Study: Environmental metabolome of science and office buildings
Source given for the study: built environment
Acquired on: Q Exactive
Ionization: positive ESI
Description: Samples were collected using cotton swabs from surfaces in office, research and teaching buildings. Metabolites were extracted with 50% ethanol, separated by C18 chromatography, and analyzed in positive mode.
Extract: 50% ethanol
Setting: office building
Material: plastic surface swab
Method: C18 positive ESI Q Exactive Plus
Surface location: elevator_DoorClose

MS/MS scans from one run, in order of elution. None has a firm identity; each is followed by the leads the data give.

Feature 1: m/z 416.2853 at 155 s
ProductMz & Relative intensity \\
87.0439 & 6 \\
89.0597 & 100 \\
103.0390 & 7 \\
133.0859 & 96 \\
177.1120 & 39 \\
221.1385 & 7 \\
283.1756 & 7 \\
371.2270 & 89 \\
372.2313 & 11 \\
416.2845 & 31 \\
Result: C18H42NO9+; most likely C18H38O9 as [M+NH4]+. No structure assigned. Confidence 0.84.
Ranked candidates for C18H38O9 [M+NH4]+: 3,6,9,12,15,18,21,24-octaoxahexacosan-1-ol, CCOCCOCCOCCOCCOCCOCCOCCOCCO (41%); not listed (59%)
Peak formulas, by exact mass: 416.2845 = precursor; 371.2270 = C16H35O9+ loss of C2H7N; 283.1756 = C12H27O7+ loss of C6H15NO2; 221.1385 = C10H21O5+ loss of C8H21NO4; 177.1120 = C8H17O4+; 133.0859 = C6H13O3+; 103.0390 = C4H7O3+; 89.0597 = C4H9O2+; 87.0439 = C4H7O2+

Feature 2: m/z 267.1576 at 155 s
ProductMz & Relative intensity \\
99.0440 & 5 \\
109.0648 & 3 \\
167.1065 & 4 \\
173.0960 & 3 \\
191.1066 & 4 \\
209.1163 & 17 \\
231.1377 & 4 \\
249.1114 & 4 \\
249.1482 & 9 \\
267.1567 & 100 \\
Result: Best ion formula, uncertain: C13H24NaO4+. The call may need more than this one scan.

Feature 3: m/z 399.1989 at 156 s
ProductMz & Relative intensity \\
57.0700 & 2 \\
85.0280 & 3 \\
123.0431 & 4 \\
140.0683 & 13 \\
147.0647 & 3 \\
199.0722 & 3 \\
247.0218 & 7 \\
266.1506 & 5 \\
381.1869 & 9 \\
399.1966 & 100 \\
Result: C18H32NaO8+; most likely C18H32O8 as [M+Na]+. No structure assigned. Confidence 0.85.
Peak formulas, by exact mass: 399.1966 = precursor; 381.1869 = C18H30NaO7+ loss of H2O; 266.1506 = C15H22O4+•; 147.0647 = C6H11O4+; 123.0431 = C7H7O2+; 85.0280 = C4H5O2+; 57.0700 = C4H9+

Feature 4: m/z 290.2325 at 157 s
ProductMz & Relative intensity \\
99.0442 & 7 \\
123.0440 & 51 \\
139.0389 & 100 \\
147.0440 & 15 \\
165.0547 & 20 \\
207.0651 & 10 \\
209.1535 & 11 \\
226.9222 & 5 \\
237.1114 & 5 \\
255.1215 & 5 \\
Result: No annotation.

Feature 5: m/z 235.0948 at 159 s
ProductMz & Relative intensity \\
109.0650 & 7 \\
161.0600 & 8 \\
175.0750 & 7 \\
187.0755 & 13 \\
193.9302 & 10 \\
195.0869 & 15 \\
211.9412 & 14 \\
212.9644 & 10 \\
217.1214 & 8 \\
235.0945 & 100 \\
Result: Best ion formula, uncertain: C11H16NaO4+. This ion alone may not settle the call. Confidence 0.76.
Peak formulas, by exact mass: 235.0945 = precursor; 175.0750 = C11H11O2+ loss of H5NaO2; 161.0600 = C10H9O2+ loss of CH7NaO2; 109.0650 = C7H9O+ loss of C4H7NaO3

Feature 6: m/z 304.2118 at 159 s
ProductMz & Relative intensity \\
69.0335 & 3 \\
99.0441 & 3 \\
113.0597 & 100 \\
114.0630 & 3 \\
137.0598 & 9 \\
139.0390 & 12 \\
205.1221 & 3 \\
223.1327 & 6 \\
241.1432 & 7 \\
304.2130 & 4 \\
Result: C15H30NO5+; most likely C15H26O5 as [M+NH4]+. No structure assigned. Confidence 0.84.
Peak formulas, by exact mass: 304.2130 = precursor; 241.1432 = C13H21O4+ loss of C2H9NO; 223.1327 = C13H19O3+ loss of C2H11NO2; 139.0390 = C7H7O3+ loss of C8H23NO2; 137.0598 = C8H9O2+ loss of C7H21NO3; 113.0597 = C6H9O2+ loss of C9H21NO3

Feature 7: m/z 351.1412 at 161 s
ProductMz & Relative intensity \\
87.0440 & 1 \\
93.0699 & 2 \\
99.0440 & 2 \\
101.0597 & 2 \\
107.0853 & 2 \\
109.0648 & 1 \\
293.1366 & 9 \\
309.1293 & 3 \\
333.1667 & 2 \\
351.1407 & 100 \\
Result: Best ion formula, uncertain: C16H24NaO7+. Confidence 0.84.
Peak formulas, by exact mass: 351.1407 = precursor; 293.1366 = C14H22NaO5+ loss of C2H2O2; 109.0648 = C7H9O+; 107.0853 = C8H11+; 101.0597 = C5H9O2+; 99.0440 = C5H7O2+; 93.0699 = C7H9+; 87.0440 = C4H7O2+

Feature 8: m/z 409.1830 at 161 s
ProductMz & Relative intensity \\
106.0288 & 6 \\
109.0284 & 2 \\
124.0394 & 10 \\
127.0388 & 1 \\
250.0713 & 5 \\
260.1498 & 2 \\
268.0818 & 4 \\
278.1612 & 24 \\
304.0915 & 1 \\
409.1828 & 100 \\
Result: Composition C16H34KO9+; not identified further. This ion alone may not settle the call.

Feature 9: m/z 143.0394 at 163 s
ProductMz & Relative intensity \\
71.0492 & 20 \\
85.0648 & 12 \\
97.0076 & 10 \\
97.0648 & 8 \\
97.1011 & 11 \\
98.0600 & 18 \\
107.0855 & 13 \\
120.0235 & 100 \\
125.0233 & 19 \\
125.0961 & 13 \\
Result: By mass alone: 98.0600 C5H8NO+, 97.0648 C6H9O+, 71.0492 C4H7O+.

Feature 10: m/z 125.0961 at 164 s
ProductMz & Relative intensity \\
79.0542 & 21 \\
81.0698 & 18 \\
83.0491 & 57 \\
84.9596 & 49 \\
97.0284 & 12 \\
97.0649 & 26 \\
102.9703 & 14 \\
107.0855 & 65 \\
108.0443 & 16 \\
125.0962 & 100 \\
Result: C8H13O+; most likely C8H12O as [M+H]+. No structure assigned. Confidence 0.82.
Ranked candidates for C8H12O [M+H]+: 2-butylfuran, CCCCc1ccco1 (10%); 2,3-Dimethyl-2-cyclohexen-1-one, CC1=C(C)C(=O)CCC1 (8%); 4-methyl-2-methylidenecyclohexan-1-one, C=C1CC(C)CCC1=O (7%); not listed (75%)
Peak formulas, by exact mass: 125.0962 = precursor; 107.0855 = C8H11+ loss of H2O; 97.0649 = C6H9O+ loss of C2H4; 83.0491 = C5H7O+ loss of C3H6; 81.0698 = C6H9+ loss of C2H4O; 79.0542 = C6H7+ loss of C2H6O

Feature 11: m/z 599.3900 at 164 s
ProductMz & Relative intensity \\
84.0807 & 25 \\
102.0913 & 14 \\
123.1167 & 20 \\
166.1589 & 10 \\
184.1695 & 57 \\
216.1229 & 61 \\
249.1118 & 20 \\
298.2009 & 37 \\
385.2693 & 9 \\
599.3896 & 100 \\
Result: Best ion formula, uncertain: C31H55N2O9+. Confidence 0.67.
Peak formulas, by exact mass: 599.3896 = precursor; 385.2693 = C20H37N2O5+; 298.2009 = C16H28NO4+; 249.1118 = C14H17O4+; 216.1229 = C10H18NO4+; 184.1695 = C11H22NO+; 166.1589 = C11H20N+; 123.1167 = C9H15+; 102.0913 = C5H12NO+; 84.0807 = C5H10N+

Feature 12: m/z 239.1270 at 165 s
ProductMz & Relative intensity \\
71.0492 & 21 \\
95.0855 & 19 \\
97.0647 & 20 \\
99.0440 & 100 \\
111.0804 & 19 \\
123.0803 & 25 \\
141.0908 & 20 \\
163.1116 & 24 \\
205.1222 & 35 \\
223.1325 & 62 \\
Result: Best ion formula, uncertain: C13H19O4+. A better scan would help confirm this. Confidence 0.73.
Peak formulas, by exact mass: 163.1116 = C11H15O+ loss of C2H4O3; 141.0908 = C8H13O2+ loss of C5H6O2; 123.0803 = C8H11O+ loss of C5H8O3; 111.0804 = C7H11O+ loss of C6H8O3; 99.0440 = C5H7O2+ loss of C8H12O2; 97.0647 = C6H9O+ loss of C7H10O3; 95.0855 = C7H11+ loss of C6H8O4; 71.0492 = C4H7O+ loss of C9H12O3

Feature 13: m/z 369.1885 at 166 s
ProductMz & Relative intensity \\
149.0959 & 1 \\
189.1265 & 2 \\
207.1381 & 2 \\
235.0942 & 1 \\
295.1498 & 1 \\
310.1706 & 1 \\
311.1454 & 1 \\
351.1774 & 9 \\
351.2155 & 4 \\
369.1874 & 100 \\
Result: Mass differences fit H2O to 351.1774. By mass alone: 149.0959 C10H13O+.

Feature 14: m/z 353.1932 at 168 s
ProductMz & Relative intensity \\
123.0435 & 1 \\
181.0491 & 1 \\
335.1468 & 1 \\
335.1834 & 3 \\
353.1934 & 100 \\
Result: C17H30NaO6+; most likely C17H30O6 as [M+Na]+. No structure assigned. Confidence 0.75.
Peak formulas, by exact mass: 353.1934 = precursor; 335.1834 = C17H28NaO5+ loss of H2O; 181.0491 = C9H9O4+ loss of C8H21NaO2; 123.0435 = C7H7O2+

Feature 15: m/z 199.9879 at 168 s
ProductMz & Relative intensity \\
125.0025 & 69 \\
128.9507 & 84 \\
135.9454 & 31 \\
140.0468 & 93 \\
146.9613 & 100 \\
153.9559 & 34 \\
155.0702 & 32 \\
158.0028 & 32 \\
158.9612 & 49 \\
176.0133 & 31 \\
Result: Reads as iron adduct ion (FeC5H8N2O3+). Confidence 0.95.
